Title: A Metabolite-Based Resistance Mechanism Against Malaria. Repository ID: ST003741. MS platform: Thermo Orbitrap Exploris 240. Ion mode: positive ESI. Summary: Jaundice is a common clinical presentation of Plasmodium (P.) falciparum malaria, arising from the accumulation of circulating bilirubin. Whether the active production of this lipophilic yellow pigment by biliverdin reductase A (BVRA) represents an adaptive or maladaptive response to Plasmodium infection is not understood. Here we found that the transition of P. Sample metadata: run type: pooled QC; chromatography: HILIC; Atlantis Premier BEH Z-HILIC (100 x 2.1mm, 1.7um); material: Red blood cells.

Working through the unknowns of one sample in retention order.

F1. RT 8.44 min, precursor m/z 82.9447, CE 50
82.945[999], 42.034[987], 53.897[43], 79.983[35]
Tentative composition CHCl2+. Possibly formed in the source.

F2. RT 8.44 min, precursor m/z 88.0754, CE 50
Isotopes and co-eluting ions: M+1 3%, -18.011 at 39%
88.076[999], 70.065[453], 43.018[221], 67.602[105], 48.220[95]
C4H10NO+; most likely C4H9NO as [M+H]+. No structure assigned. Estimated probability 0.88.
Annotated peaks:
  88.076: C4H10NO+ precursor
  70.065: C4H8N+
  43.018: C2H3O+
Possible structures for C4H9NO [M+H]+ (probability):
  Dimethylacetamide, CC(=O)N(C)C: 24%
  3-aminobutan-2-one, CC(=O)C(C)N: 7%
  pyrrolidin-3-ol, OC1CCNC1: 4%
  2-(1-Aziridinyl)ethanol, OCCN1CC1: 3%
  something else: 62%

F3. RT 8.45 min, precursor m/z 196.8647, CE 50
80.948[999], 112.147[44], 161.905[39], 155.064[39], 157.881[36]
Likely inorganic or metal-containing ion. Estimated probability 0.65.

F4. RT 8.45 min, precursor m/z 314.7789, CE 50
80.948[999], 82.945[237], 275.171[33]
Likely inorganic or metal-containing ion. A better scan would help confirm this. Estimated probability 0.78.

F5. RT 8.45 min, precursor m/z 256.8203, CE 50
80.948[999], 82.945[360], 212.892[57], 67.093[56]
Likely inorganic or metal-containing ion. Estimated probability 0.65.

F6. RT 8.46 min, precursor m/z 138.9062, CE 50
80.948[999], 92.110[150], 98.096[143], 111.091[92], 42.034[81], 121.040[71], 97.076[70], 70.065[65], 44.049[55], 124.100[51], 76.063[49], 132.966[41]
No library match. Formula: undetermined.

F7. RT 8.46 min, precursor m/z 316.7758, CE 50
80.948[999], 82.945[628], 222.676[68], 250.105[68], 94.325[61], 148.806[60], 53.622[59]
Likely inorganic or metal-containing ion. A better scan would help confirm this. Estimated probability 0.78.

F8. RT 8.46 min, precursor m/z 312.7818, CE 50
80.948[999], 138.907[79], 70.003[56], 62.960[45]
Likely inorganic or metal-containing ion. Estimated probability 0.65.
